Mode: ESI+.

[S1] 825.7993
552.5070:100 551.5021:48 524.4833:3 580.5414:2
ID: Best ion formula, uncertain: C51H105N2O5+. This ion alone may not settle the call. Retention 10.6 min.

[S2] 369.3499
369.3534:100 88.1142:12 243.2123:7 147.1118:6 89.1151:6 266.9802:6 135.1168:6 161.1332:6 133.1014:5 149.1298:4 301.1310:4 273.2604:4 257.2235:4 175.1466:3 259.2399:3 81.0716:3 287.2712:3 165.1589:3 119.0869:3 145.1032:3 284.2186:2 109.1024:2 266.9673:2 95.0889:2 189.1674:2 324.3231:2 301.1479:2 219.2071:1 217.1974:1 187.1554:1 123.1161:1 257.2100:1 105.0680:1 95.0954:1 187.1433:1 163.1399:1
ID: Best ion formula, uncertain: C27H45+. Retention 10.8 min.

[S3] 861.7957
861.7888:100[C55H105O6+ precursor] 579.5380:18 577.5210:18[C37H69O4+] 605.5487:17[C39H73O4+] 564.5459:11 604.5353:11 676.6346:10 563.5420:9[C37H71O3+] 588.5477:7[C39H72O3+•] 844.7833:4[C55H104O5+•] 760.5789:4 576.5065:4[C37H68O4+•] 562.5205:3 844.7482:3 184.0732:3[C9H12O4+•] 562.5400:3 602.5158:3 587.5427:3[C39H71O3+] 561.5229:3[C37H69O3+] 844.8128:2 562.5062:2 603.5335:2[C39H71O4+] 590.5752:2 578.5289:2 588.5026:2 601.5344:2 675.6009:1 844.8516:1 676.6802:1 590.5317:1 123.1186:1 247.2427:1[C18H31+] 603.5602:1 602.6041:1 589.5684:1 574.4674:1
ID: Best ion formula, uncertain: C55H105O6+. Likely class: Glycerolipids. This scan alone may not settle the call. Retention 10.8 min.

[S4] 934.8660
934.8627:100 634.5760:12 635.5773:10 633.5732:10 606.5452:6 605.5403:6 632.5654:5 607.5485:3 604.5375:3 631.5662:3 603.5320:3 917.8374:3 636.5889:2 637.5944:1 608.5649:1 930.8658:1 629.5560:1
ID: Best ion formula, uncertain: C59H114NO6+. The selected precursor is its M+2 isotope peak. Retention 10.9 min.

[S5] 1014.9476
1014.9421:100[C65H124NO6+ precursor] 102.1279:16 872.7709:8[C55H102NO6+ (C10H22 lost)] 871.7792:6[C56H103O6+ (C9H21N lost)] 871.7499:5 956.7935:3 872.7239:2 956.8448:2 871.8233:2 866.8319:1[C58H108NO3+ (C7H16O3 lost)] 601.5372:1[C36H73O6+] 929.7439:1 1011.6690:1 997.9162:1[C65H121O6+ (NH3 lost)] 166.0846:1 872.6966:1 866.8026:1 579.5318:1[C37H71O4+] 603.5484:1 579.5510:1 100.1120:1
ID: Best ion formula, uncertain: C65H124NO6+. This scan alone may not settle the call. Retention 10.9 min.

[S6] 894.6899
607.5650:100 579.5338:57 835.6184:4[C47H89NaO8P+ (C3H9N lost)] 549.5595:3 621.5816:3 593.5495:3 894.6958:2[C50H98NNaO8P+ precursor] 711.6255:2
ID: Likely the lipid PC 42:1 (C50H98NO8P, [M+Na]+). Retention 11.1 min.

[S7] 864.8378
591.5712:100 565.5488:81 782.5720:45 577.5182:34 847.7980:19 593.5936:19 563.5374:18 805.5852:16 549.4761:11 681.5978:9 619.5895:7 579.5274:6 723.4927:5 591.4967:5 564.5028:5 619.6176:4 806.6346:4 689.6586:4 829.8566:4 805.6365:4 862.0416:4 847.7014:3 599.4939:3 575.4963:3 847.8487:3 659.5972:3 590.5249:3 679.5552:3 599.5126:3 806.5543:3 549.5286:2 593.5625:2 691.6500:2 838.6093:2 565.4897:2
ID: Best ion formula, uncertain: C55H110NO5+. This scan alone may not settle the call. Retention 11.3 min.

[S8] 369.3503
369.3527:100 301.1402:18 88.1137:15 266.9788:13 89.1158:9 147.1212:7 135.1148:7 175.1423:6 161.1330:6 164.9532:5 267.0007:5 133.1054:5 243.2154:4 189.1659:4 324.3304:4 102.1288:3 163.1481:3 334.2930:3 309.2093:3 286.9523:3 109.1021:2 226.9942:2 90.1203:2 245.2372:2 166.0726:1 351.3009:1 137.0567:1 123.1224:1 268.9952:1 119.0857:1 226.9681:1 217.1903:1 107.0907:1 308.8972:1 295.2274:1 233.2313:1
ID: Small ions: 163.1481 C12H19+, 161.1330 C12H17+, 119.0857 C9H11+, 109.1021 C8H13+. No confident formula. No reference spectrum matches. Retention 11.6 min.

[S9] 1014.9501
1014.9440:100[C65H124NO6+ precursor] 715.6600:15[C47H87O4+] 717.6769:13[C47H89O4+] 601.5201:11[C39H69O4+] 629.5557:3 997.9176:2[C65H121O6+ (NH3 lost)] 687.6275:1[C45H83O4+] 689.6319:1 997.0355:1 575.5031:1[C37H67O4+] 880.7312:1 743.6968:1
ID: Best ion formula, uncertain: C65H124NO6+. Retention 11.7 min.

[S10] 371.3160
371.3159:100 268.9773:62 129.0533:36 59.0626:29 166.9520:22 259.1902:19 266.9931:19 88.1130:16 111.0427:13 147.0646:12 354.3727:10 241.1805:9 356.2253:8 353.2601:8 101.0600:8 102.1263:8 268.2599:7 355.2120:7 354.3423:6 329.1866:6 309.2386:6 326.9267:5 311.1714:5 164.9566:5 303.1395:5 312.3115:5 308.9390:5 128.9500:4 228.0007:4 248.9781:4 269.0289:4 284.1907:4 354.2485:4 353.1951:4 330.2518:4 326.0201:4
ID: Best ion formula, uncertain: C22H43O4+. This spectrum alone may not be enough to confirm it. Retention 12.3 min.

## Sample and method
Species: Mus musculus
Material: sciatic nerve
Strain: C57BL/6
Time: 24 weeks of age
Treatment: high-fat diet, diet reversed to control
Study: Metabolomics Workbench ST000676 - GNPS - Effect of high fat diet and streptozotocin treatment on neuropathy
